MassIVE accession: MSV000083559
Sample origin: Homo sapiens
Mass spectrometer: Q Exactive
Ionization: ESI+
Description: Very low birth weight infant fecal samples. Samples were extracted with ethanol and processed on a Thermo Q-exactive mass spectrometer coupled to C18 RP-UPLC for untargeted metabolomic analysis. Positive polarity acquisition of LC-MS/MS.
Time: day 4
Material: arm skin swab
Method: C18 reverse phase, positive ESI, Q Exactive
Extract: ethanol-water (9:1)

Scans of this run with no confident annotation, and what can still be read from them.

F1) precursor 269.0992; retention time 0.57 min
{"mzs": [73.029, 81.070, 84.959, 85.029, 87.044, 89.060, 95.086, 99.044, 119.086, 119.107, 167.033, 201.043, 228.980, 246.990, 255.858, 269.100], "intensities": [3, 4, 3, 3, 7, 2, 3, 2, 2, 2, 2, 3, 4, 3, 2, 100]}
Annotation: Best ion formula, uncertain: C11H18NaO6+. Confidence 0.64.
Peaks: 73.029 = C3H5O2+; 81.070 = C6H9+; 85.029 = C4H5O2+; 87.044 = C4H7O2+; 89.060 = C4H9O2+; 95.086 = C7H11+; 99.044 = C5H7O2+; 119.086 = C9H11+; 119.107 = C6H15O2+; 269.100 = C11H18NaO6+ (precursor)

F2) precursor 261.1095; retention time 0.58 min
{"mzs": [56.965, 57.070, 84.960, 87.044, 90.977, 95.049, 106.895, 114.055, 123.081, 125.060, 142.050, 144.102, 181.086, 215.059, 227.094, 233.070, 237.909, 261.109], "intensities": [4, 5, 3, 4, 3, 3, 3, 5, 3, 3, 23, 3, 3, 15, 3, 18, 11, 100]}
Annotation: Composition C13H18NaO4+; not identified further. Another ion of the same compound would help confirm this.

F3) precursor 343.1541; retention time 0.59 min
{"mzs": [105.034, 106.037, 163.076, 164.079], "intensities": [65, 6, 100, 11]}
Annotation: [M+H]+ of C20H22O5; best candidate, uncertain: Di(propylene glycol) dibenzoate, CC(COCC(C)OC(=O)c1ccccc1)OC(=O)c1ccccc1. Class: Benzene and substituted derivatives. Confidence 0.61.
Ranked candidates for C20H22O5 [M+H]+: Di(propylene glycol) dibenzoate, CC(COCC(C)OC(=O)c1ccccc1)OC(=O)c1ccccc1 (0.61); 2-(2-benzoyloxypropoxy)propyl benzoate, CC(COC(=O)c1ccccc1)OCC(C)OC(=O)c1ccccc1 (0.11); 3-(3-benzoyloxypropoxy)propyl benzoate, O=C(OCCCOCCCOC(=O)c1ccccc1)c1ccccc1 (0.10); 2-(1-benzoyloxypropan-2-yloxy)propyl benzoate, CC(COC(=O)c1ccccc1)OC(C)COC(=O)c1ccccc1 (0.09); none of these (0.09)
Peaks: 105.034 = C7H5O+; 163.076 = C10H11O2+

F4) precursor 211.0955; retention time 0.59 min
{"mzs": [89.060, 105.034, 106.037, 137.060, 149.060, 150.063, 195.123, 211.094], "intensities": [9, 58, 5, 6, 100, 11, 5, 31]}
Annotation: Tentatively 2-(2-Hydroxyethoxy)ethyl benzoate, O=C(OCCOCCO)c1ccccc1 or a related isomer (C11H14O4, [M+H]+). Class: Benzene and substituted derivatives. Confidence 0.52.
Ranked candidates for C11H14O4 [M+H]+: 2-(2-Hydroxyethoxy)ethyl benzoate, O=C(OCCOCCO)c1ccccc1 (0.44); none of these (0.56)
Peaks: 89.060 = C4H9O2+; 105.034 = C7H5O+; 137.060 = C8H9O2+; 149.060 = C9H9O2+; 211.094 = C11H15O4+ (precursor)

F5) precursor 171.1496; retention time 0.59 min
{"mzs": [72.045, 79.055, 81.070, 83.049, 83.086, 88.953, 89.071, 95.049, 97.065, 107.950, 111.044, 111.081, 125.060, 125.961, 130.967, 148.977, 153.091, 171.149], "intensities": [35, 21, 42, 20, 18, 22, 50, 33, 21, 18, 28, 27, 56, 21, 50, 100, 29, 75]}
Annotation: Best ion formula, uncertain: C9H19N2O+. A better scan would help confirm this. Some main peaks are unassigned, so the spectrum may be mixed.

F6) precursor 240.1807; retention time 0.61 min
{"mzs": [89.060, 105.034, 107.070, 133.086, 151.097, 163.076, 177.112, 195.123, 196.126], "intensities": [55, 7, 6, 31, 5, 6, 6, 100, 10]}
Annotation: [M+NH4]+ of C10H22O5, probably 3,6,9,12-Tetraoxatetradecan-1-ol, CCOCCOCCOCCOCCO. Class: Organooxygen compounds. Confidence 0.73.
Ranked candidates for C10H22O5 [M+NH4]+: 3,6,9,12-Tetraoxatetradecan-1-ol, CCOCCOCCOCCOCCO (0.73); none of these (0.27)
Peaks: 89.060 = C4H9O2+; 107.070 = C4H11O3+ (*OCCOCCO); 151.097 = C6H15O4+ (*OCCOCCOCCO); 177.112 = C8H17O4+; 195.123 = C8H19O5+

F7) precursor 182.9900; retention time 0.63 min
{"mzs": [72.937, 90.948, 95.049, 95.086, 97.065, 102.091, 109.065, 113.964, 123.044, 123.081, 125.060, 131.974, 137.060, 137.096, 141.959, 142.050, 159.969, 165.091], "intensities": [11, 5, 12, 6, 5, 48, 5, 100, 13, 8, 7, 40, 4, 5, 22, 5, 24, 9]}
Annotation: Reads as inorganic or metal-containing ion. A better scan would help confirm this. Confidence 0.78.

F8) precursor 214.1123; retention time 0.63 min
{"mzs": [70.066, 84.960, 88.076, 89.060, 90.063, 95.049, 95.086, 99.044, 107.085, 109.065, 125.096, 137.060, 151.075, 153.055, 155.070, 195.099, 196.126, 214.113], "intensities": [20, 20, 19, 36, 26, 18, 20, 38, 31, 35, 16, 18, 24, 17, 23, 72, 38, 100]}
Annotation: By mass alone: 107.085 C8H11+, 95.086 C7H11+, 70.066 C4H8N+. Often a marker: 70.066 (proline immonium); isomers are possible.
